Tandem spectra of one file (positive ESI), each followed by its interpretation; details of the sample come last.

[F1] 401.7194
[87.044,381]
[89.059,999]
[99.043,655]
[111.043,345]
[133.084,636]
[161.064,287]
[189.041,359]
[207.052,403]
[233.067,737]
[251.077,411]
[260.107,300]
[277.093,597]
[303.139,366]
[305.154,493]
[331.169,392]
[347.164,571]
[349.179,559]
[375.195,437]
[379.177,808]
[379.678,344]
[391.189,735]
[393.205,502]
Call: Small ions: 89.059 C4H9O2+, 87.044 C4H7O2+. Formula: undetermined. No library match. Elutes at 252 s.

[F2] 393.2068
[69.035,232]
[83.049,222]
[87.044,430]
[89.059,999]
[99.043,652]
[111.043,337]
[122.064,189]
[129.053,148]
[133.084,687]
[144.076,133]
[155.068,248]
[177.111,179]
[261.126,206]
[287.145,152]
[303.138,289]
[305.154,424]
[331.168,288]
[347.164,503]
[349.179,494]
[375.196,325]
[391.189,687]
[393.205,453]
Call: Precursor loses H2O to 375.196, C2H6O to 347.164. Small ions: 144.076 C5H10N3O2+, 89.059 C4H9O2+, 87.044 C4H7O2+, 69.035 C4H5O+. Formula: undetermined. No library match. Elutes at 252 s.

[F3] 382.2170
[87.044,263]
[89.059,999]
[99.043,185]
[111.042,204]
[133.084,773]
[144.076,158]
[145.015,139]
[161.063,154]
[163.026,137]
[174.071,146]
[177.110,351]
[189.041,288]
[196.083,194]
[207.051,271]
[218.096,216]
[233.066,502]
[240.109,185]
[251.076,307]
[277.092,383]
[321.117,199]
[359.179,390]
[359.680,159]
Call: Small ions: 144.076 C5H10N3O2+, 89.059 C4H9O2+, 87.044 C4H7O2+. Formula: undetermined. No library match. Elutes at 254 s.

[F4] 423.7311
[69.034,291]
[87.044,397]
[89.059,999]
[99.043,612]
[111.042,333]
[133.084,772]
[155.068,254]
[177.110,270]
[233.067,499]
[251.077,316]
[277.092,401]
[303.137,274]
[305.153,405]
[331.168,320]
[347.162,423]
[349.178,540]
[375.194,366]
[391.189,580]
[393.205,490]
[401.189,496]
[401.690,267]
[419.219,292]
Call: Small ions: 89.059 C4H9O2+, 87.044 C4H7O2+. Formula: undetermined. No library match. Elutes at 257 s.

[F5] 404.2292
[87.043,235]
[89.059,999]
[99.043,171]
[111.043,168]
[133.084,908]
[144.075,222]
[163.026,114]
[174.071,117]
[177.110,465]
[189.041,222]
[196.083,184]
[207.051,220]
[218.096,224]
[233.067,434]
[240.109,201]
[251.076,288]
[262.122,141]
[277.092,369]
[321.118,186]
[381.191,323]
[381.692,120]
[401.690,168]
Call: Small ions: 89.059 C4H9O2+, 87.043 C4H7O2+. Formula: undetermined. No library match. Elutes at 257 s.

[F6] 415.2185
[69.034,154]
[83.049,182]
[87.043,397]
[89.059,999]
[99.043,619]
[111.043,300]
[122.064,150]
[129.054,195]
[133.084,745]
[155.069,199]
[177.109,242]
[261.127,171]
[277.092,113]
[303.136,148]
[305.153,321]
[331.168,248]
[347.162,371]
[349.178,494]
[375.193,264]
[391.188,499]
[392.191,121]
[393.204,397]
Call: Small ions: 89.059 C4H9O2+, 87.043 C4H7O2+, 69.034 C4H5O+. Formula: undetermined. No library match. Elutes at 257 s.

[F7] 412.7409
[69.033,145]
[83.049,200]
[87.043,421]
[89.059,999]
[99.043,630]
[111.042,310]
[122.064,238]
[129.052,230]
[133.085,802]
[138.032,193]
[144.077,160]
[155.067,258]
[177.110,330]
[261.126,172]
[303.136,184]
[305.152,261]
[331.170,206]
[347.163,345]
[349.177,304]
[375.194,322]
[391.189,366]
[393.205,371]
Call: Small ions: 89.059 C4H9O2+, 87.043 C4H7O2+. Formula: undetermined. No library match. Elutes at 258 s.

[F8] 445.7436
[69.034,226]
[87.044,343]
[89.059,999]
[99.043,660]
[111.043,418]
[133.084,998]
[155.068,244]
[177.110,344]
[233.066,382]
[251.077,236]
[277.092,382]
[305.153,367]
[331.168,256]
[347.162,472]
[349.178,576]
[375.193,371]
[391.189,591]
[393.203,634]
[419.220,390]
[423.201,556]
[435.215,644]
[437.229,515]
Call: Small ions: 89.059 C4H9O2+, 87.044 C4H7O2+, 69.034 C4H5O+. Formula: undetermined. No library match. Elutes at 258 s.

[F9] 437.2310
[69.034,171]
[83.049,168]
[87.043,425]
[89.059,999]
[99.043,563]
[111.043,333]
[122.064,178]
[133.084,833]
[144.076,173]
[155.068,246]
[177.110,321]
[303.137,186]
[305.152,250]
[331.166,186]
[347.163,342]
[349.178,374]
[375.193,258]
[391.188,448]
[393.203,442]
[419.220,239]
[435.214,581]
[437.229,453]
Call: Precursor loses H2O to 419.220, C2H6O to 391.188. Small ions: 144.076 C5H10N3O2+, 89.059 C4H9O2+, 87.043 C4H7O2+. Formula: undetermined. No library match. Elutes at 259 s.

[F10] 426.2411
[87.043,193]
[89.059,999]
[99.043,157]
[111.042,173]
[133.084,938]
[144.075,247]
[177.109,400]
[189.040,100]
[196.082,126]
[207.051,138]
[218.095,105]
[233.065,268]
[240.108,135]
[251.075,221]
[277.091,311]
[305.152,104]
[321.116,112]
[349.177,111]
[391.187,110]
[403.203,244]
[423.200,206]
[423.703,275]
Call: Tentative composition C24H32N3O4+. A better scan would help confirm this. Confidence 0.56. Elutes at 260 s.
Candidates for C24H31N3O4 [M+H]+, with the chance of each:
  Phe-Leu-Phe, CC(C)CC(NC(=O)C(N)Cc1ccccc1)C(=O)NC(Cc1ccccc1)C(=O)O, p=0.13
  Leu-Phe-Phe, CC(C)CC(N)C(=O)NC(Cc1ccccc1)C(=O)NC(Cc1ccccc1)C(=O)O, p=0.07
  not listed, p=0.80
Fragment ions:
  111.042 C4H5N3O+•
  207.051 C10H9NO4+•
  218.095 C16H12N+
  349.177 C21H23N3O2+•

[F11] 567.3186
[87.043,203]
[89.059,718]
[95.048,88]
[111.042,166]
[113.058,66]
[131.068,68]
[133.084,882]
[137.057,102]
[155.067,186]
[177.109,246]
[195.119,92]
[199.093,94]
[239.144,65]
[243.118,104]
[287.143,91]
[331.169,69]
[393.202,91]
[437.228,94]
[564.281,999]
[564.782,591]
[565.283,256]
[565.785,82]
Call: Tentative composition C25H52NaO10S+. This spectrum alone may not be enough to confirm it. Elutes at 263 s.

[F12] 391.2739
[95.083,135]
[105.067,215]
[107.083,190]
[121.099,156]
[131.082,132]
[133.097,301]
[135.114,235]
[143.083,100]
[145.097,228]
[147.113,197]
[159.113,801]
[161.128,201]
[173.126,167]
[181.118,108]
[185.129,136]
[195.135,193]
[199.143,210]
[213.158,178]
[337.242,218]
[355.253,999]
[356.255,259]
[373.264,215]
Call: Precursor loses H2O to 373.264, 2 H2O to 355.253, 3 H2O to 337.242. Small ions: 145.097 C6H13N2O2+. Formula: undetermined. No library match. Elutes at 328 s.

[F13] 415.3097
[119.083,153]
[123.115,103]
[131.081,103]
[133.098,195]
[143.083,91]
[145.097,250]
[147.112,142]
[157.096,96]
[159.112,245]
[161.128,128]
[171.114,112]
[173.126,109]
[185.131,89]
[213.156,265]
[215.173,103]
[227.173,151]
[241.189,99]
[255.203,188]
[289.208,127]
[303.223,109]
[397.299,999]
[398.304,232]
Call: Precursor loses H2O to 397.299. Small ions: 147.112 C6H15N2O2+, 145.097 C6H13N2O2+, 131.081 C5H11N2O2+. Formula: undetermined. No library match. Elutes at 348 s.

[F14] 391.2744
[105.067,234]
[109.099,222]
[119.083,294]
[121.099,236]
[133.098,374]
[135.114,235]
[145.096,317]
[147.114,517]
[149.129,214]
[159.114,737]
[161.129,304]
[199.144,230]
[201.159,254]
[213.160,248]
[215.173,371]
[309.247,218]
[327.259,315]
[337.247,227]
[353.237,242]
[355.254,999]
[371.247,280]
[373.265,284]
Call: Precursor loses H2O to 373.265, 2 H2O to 355.254, CH2O2 + H2O to 327.259. Formula: undetermined. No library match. Elutes at 359 s.

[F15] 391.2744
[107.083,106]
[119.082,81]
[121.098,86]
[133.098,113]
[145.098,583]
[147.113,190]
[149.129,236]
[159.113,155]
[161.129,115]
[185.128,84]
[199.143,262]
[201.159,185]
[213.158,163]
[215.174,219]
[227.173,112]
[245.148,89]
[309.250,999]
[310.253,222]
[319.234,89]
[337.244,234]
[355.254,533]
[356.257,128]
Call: Precursor loses 2 H2O to 355.254, 3 H2O to 337.244. Formula: undetermined. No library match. Elutes at 369 s.

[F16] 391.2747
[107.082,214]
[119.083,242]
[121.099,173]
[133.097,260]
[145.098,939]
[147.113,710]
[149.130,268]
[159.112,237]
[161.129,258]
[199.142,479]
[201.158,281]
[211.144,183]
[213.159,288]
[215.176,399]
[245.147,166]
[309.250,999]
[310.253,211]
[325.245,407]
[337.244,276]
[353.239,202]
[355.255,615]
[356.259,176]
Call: Precursor loses 2 H2O to 355.255, 3 H2O to 337.244. Small ions: 133.097 C5H13N2O2+. Formula: undetermined. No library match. Elutes at 374 s.

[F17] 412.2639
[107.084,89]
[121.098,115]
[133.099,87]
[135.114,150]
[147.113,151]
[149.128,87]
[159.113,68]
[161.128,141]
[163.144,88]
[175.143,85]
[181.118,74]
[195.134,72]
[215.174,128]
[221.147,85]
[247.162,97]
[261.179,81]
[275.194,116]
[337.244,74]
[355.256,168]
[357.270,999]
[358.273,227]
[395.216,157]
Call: Small ions: 149.128 C6H17N2O2+. Formula: undetermined. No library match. Elutes at 389 s.

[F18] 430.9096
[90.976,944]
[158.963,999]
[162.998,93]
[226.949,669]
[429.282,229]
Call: Reads as inorganic or metal-containing ion. Confidence 0.80. Elutes at 692 s.

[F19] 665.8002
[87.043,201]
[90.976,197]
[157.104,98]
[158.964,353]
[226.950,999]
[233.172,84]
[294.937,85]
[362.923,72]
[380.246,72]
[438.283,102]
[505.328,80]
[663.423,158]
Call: Reads as inorganic or metal-containing ion. A better scan would help confirm this. Confidence 0.70. Elutes at 699 s.

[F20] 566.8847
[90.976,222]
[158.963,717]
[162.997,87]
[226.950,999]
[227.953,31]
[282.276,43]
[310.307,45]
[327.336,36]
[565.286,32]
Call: Reads as inorganic or metal-containing ion. Confidence 0.80. Elutes at 706 s.

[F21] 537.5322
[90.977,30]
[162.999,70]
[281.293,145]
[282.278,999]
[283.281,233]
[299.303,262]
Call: Tentatively N-[2-(hexadecanoylamino)ethyl]hexadecanamide, CCCCCCCCCCCCCCCC(=O)NCCNC(=O)CCCCCCCCCCCCCCC or a related isomer (C34H68N2O2, [M+H]+). A better scan would help confirm this. Confidence 0.53. Elutes at 711 s.
Candidates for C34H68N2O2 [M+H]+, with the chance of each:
  N-[2-(hexadecanoylamino)ethyl]hexadecanamide, CCCCCCCCCCCCCCCC(=O)NCCNC(=O)CCCCCCCCCCCCCCC, p=0.53
  not listed, p=0.47
Fragment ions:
  282.278 C18H36NO+

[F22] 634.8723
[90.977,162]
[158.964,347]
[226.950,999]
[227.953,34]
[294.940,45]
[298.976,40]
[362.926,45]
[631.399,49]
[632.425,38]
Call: Reads as inorganic or metal-containing ion. Confidence 0.80. Elutes at 719 s.

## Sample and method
Organism or sample type: Mus musculus
Acquired on: maXis
Preparation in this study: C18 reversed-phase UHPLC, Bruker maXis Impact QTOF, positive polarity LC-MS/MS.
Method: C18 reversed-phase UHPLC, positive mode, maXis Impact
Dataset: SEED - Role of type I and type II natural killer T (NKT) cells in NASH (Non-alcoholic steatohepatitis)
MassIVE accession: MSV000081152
